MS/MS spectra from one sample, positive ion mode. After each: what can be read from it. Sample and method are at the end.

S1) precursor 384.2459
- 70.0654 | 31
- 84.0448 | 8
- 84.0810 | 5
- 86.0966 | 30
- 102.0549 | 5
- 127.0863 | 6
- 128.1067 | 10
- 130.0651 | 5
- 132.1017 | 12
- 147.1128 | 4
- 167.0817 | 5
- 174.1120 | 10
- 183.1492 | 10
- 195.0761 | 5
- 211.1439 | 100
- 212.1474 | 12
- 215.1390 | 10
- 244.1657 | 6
Candidate ion formulas, none certain: C19H34N3O5+ (score 0.68, explains 95%). Top candidate: [M+H]+ of C19H33N3O5. Assuming C19H34N3O5+: peaks explained: 244.1657 C11H22N3O3+, 215.1390 C10H19N2O3+, 211.1439 C11H19N2O2+, 195.0761 C9H11N2O3+, 183.1492 C10H19N2O+, 174.1120 C8H16NO3+, 167.0817 C8H11N2O2+, 147.1128 C6H15N2O2+, 132.1017 C6H14NO2+, 130.0651 C9H8N+, 128.1067 C7H14NO+, 127.0863 C6H11N2O+, 102.0549 C4H8NO2+, 86.0966 C5H12N+, 84.0810 C5H10N+, 84.0448 C4H6NO+, 70.0654 C4H8N+. RT = 194 s

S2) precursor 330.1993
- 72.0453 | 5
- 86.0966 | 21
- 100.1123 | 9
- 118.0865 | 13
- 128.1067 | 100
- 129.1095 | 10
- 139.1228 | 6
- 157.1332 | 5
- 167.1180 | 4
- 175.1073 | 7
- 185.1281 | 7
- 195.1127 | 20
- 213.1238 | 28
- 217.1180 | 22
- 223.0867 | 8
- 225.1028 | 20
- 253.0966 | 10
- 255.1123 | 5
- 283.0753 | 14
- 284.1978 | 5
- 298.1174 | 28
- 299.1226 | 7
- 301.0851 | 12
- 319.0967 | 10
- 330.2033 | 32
Likely formula C15H27N3O5 ([M+H]+, ion C15H28N3O5+). Likely class: Carboxylic acids and derivatives. RT = 262 s.
Annotated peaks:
- 72.0453 C3H6NO+
- 86.0966 C5H12N+
- 100.1123 C6H14N+
- 118.0865 C5H12NO2+
- 128.1067 C7H14NO+
- 139.1228 C8H15N2+
- 157.1332 C8H17N2O+
- 167.1180 C9H15N2O+
- 175.1073 C7H15N2O3+
- 185.1281 C9H17N2O2+
- 195.1127 C10H15N2O2+
- 213.1238 C10H17N2O3+
- 217.1180 C9H17N2O4+
- 330.2033 C15H28N3O5+ (precursor)

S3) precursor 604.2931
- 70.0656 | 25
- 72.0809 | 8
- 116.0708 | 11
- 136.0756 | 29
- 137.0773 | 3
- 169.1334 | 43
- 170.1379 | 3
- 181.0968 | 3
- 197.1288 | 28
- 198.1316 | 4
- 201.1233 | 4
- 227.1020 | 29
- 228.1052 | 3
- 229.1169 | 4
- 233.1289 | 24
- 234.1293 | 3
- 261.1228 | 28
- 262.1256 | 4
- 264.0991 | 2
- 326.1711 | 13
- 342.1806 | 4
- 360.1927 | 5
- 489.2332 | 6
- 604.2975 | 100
[M+H]+ of C29H41N5O9; probably beta-casochemotide-1, CC(C)C(NC(=O)C1CCCN1C(=O)C(N)Cc1ccc(O)cc1)C(=O)NC(CCC(=O)O)C(=O)N1CCCC1C(=O)O or a near isomer. Likely class: Polypeptides. RT = 252 s.
Candidates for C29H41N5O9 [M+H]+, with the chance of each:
- beta-casochemotide-1, CC(C)C(NC(=O)C1CCCN1C(=O)C(N)Cc1ccc(O)cc1)C(=O)NC(CCC(=O)O)C(=O)N1CCCC1C(=O)O 0.75
- not listed 0.25
Annotated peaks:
- 70.0656 C4H8N+
- 72.0809 C4H10N+
- 116.0708 C5H10NO2+
- 136.0756 C8H10NO+
- 169.1334 C9H17N2O+
- 181.0968 C9H13N2O2+
- 197.1288 C10H17N2O2+
- 201.1233 C9H17N2O3+
- 227.1020 C10H15N2O4+
- 229.1169 C8H15N5O3+•
- 233.1289 C13H17N2O2+
- 261.1228 C14H17N2O3+
- 326.1711 C15H24N3O5+
- 342.1806 C19H24N3O3+
- 489.2332 C24H33N4O7+
- 604.2975 C29H42N5O9+ (precursor)

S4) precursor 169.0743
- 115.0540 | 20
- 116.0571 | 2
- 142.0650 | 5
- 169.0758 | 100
[M+H]+ of C11H8N2; probably 5-Carboline, c1ccc2c(c1)[nH]c1ccncc12 or a near isomer. Likely class: Indoles and derivatives. RT = 214 s.
Candidates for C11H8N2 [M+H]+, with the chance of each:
- Norharman, c1ccc2c(c1)[nH]c1cnccc12 0.30
- 5-Carboline, c1ccc2c(c1)[nH]c1ccncc12 0.05
- not listed 0.65
Annotated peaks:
- 115.0540 C9H7+ loss of C2H2N2
- 142.0650 C10H8N+ loss of HCN
- 169.0758 C11H9N2+ (precursor)

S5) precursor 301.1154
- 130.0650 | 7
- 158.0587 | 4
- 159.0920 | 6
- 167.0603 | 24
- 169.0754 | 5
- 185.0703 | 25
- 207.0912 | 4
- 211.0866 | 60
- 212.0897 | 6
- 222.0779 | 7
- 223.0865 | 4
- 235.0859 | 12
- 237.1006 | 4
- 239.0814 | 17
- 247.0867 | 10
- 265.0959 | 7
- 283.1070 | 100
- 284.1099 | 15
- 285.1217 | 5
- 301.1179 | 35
[M+H]+ of C16H16N2O4; best candidate, uncertain: 3,4,5-trihydroxy-1-(9H-pyrido[3,4-b]indol-1-yl)pentan-1-one, O=C(CC(O)C(O)CO)c1nccc2c1[nH]c1ccccc12. RT = 241 s.
Candidates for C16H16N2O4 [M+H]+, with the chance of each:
- 3,4,5-trihydroxy-1-(9H-pyrido[3,4-b]indol-1-yl)pentan-1-one, O=C(CC(O)C(O)CO)c1nccc2c1[nH]c1ccccc12 0.54
- 3,4,5-trihydroxy-2-(9H-pyrido[3,4-b]indol-1-yl)pentanal, O=CC(c1nccc2c1[nH]c1ccccc12)C(O)C(O)CO 0.04
- not listed 0.42
Annotated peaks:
- 130.0650 C9H8N+
- 159.0920 C10H11N2+
- 167.0603 C11H7N2+
- 169.0754 C11H9N2+
- 185.0703 C11H9N2O+
- 207.0912 C14H11N2+ loss of C2H6O4
- 211.0866 C13H11N2O+ loss of C3H6O3
- 223.0865 C14H11N2O+ loss of C2H6O3
- 235.0859 C15H11N2O+ loss of CH6O3
- 239.0814 C14H11N2O2+ loss of C2H6O2
- 247.0867 C16H11N2O+ loss of 3 H2O
- 265.0959 C16H13N2O2+ loss of 2 H2O
- 283.1070 C16H15N2O3+ loss of H2O
- 301.1179 C16H17N2O4+ (precursor)

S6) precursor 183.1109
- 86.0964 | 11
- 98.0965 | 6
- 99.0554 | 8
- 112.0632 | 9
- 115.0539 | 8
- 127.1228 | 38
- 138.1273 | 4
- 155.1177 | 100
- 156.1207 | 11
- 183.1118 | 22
Likely formula C9H14N2O2 ([M+H]+, ion C9H15N2O2+). RT = 203 s.
Candidates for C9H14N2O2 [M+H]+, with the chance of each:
- Cyclo(dehydroala-Leu), C=C1NC(=O)C(CC(C)C)NC1=O 0.25
- Brevibactin B, CC=C1NC(=O)C(C(C)C)NC1=O 0.04
- not listed 0.71
Annotated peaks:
- 86.0964 C5H12N+ loss of C4H3NO2
- 98.0965 C6H12N+ loss of C3H3NO2
- 99.0554 C4H7N2O+ loss of C5H8O
- 127.1228 C7H15N2+ loss of C2O2
- 155.1177 C8H15N2O+ loss of CO
- 183.1118 C9H15N2O2+ (precursor)

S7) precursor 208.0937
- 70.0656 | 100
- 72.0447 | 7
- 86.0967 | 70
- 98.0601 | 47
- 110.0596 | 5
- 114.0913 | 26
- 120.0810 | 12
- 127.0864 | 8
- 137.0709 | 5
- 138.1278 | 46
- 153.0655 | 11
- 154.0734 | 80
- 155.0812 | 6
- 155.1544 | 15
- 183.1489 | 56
By mass alone: 155.0812 C7H11N2O2+, 153.0655 C7H9N2O2+, 114.0913 C6H12NO+, 98.0601 C5H8NO+, 86.0967 C5H12N+, 72.0447 C3H6NO+, 70.0656 C4H8N+. RT = 209 s

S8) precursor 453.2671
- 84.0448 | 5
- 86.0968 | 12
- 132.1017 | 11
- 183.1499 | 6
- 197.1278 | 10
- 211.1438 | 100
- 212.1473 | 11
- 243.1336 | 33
Tentative composition C22H37N4O6+. RT = 199 s.
Annotated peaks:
- 84.0448 C4H6NO+
- 86.0968 C5H12N+
- 132.1017 C6H14NO2+
- 183.1499 C10H19N2O+
- 197.1278 C10H17N2O2+
- 211.1438 C11H19N2O2+
- 243.1336 C11H19N2O4+

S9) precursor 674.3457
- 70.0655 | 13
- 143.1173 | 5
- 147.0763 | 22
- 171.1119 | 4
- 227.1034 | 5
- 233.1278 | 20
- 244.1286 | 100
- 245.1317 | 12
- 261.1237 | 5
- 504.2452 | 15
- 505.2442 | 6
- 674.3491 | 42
Tentatively CC(N)C(=O)NC(C(=O)N1CCCC1C(=O)NC(Cc1ccc(O)cc1)C(=O)N1CCCC1C(=O)NC(CCC(N)=O)C(=O)O)C(C)C or a related isomer (C32H47N7O9, [M+H]+). RT = 235 s.
Candidates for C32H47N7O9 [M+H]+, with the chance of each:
- CC(N)C(=O)NC(C(=O)N1CCCC1C(=O)NC(Cc1ccc(O)cc1)C(=O)N1CCCC1C(=O)NC(CCC(N)=O)C(=O)O)C(C)C 0.51
- not listed 0.49
Annotated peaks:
- 70.0655 C4H8N+
- 143.1173 C7H15N2O+
- 147.0763 C5H11N2O3+
- 171.1119 C8H15N2O2+
- 227.1034 C11H11N6+
- 233.1278 C13H17N2O2+
- 244.1286 C10H18N3O4+
- 261.1237 C14H17N2O3+
- 504.2452 C24H34N5O7+
- 505.2442 C27H37O9+
- 674.3491 C32H48N7O9+ (precursor)

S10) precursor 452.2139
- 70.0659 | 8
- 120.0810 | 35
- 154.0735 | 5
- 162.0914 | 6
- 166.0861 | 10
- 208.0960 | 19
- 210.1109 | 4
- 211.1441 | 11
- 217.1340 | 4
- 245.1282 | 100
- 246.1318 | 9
Tentative composition C25H30N3O5+. RT = 245 s.
Annotated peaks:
- 70.0659 C4H8N+
- 120.0810 C8H10N+
- 162.0914 C10H12NO+
- 166.0861 C9H12NO2+
- 208.0960 C11H14NO3+
- 211.1441 C11H19N2O2+
- 217.1340 C13H17N2O+
- 245.1282 C14H17N2O2+

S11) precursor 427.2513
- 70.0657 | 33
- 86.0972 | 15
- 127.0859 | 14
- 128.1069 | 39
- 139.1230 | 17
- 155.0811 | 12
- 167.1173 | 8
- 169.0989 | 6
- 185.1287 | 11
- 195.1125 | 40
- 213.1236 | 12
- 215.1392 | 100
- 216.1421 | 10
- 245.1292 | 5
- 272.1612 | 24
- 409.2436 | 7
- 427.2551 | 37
Likely formula C20H34N4O6 ([M+H]+, ion C20H35N4O6+). Likely class: Polypeptides. RT = 259 s.
Candidates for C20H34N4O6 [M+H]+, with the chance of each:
- CC(=O)NC(CC(C)C)C(=O)NCC(=O)N1CCCC1C(=O)NC(C(=O)O)C(C)C (in silico) 0.12
- not listed 0.88
Annotated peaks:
- 70.0657 C4H8N+
- 86.0972 C5H12N+
- 127.0859 C6H11N2O+
- 128.1069 C7H14NO+
- 139.1230 C8H15N2+
- 155.0811 C7H11N2O2+
- 167.1173 C9H15N2O+
- 185.1287 C9H17N2O2+
- 195.1125 C10H15N2O2+
- 213.1236 C10H17N2O3+
- 215.1392 C10H19N2O3+
- 409.2436 C20H33N4O5+ loss of H2O
- 427.2551 C20H35N4O6+ (precursor)

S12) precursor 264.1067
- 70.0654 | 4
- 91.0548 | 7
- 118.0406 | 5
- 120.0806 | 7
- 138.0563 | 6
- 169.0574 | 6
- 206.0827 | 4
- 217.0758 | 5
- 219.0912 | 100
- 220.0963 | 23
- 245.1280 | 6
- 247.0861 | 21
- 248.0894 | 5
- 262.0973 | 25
By mass alone: 120.0806 C8H10N+, 91.0548 C7H7+. RT = 248 s

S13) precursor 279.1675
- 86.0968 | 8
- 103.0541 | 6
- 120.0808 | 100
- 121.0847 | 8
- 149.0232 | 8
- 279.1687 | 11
Tentatively H-Phe-Leu-OH, CC(C)CC(NC(=O)C(N)Cc1ccccc1)C(=O)O or a related isomer (C15H22N2O3, [M+H]+). Likely class: Carboxylic acids and derivatives. RT = 260 s.
Annotated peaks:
- 86.0968 C5H12N+
- 103.0541 C8H7+
- 120.0808 C8H10N+
- 149.0232 C8H5O3+
- 279.1687 C15H23N2O3+ (precursor)

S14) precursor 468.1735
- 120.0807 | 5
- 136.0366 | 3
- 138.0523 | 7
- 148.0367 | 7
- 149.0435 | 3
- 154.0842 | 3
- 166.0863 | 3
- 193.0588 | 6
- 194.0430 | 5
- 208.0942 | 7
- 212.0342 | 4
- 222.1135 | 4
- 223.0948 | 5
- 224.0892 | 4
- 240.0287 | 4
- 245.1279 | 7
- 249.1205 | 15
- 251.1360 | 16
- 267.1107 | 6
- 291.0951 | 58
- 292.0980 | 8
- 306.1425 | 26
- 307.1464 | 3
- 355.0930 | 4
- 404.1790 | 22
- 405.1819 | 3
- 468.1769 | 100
By mass alone: 166.0863 C9H12NO2+, 120.0807 C8H10N+. RT = 270 s

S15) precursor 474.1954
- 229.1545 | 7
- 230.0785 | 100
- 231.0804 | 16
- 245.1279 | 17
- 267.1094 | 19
Candidate ion formulas, none certain: C25H29N3NaO5+ (score 0.18, explains 100%). RT = 245 s

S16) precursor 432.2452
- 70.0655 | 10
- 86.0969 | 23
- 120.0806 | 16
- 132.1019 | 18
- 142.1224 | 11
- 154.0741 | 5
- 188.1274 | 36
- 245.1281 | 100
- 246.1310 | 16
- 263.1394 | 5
By mass alone: 142.1224 C8H16NO+, 132.1019 C6H14NO2+, 120.0806 C8H10N+, 86.0969 C5H12N+, 70.0655 C4H8N+. RT = 266 s

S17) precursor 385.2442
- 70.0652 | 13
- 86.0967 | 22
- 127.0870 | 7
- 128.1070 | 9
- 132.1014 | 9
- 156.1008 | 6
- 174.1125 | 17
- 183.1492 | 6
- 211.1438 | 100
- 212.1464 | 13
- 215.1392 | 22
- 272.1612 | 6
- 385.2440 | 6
Candidate ion formulas, none certain: C23H33N2O3+ (score 0.73, explains 82%). Top candidate: [M+H]+ of C23H32N2O3. Assuming C23H33N2O3+: main product ions: 215.1392 C10H19N2O3+, 211.1438 C11H19N2O2+, 183.1492 C10H19N2O+, 174.1125 C8H16NO3+, 156.1008 C8H14NO2+, 132.1014 C6H14NO2+, 128.1070 C7H14NO+, 127.0870 C6H11N2O+, 86.0967 C5H12N+, 70.0652 C4H8N+. RT = 202 s

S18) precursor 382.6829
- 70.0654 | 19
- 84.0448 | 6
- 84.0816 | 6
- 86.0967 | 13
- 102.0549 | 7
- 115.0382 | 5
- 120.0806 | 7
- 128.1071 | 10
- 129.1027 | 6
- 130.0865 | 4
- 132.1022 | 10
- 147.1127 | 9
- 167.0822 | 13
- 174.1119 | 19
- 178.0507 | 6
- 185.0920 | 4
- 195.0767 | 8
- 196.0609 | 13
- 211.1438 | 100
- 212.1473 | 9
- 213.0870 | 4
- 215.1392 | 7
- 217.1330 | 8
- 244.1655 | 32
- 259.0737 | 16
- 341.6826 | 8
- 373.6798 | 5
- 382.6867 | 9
By mass alone: 147.1127 C6H15N2O2+, 132.1022 C6H14NO2+, 129.1027 C6H13N2O+, 128.1071 C7H14NO+, 120.0806 C8H10N+, 115.0382 C5H7O3+, 102.0549 C4H8NO2+, 86.0967 C5H12N+, 84.0448 C4H6NO+, 70.0654 C4H8N+. RT = 197 s

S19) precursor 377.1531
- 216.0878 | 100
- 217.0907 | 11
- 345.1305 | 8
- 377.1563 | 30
Likely formula C16H20N6O5 ([M+H]+, ion C16H21N6O5+). RT = 263 s.
Candidates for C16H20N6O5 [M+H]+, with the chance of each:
- COC(=O)NC(CCc1c(C)nc2n(C)c3nc[nH]c3c(=O)n12)C(=O)OC 0.48
- not listed 0.52
Annotated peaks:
- 216.0878 C10H10N5O+
- 345.1305 C15H17N6O4+ loss of CH4O
- 377.1563 C16H21N6O5+ (precursor)

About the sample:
Instrument: impact
Time: 48 h
Medium: LB
Extract: ethyl acetate
Treatment: untreated control
Run type: medium control
Project: Burkholderia trimethoprim LB
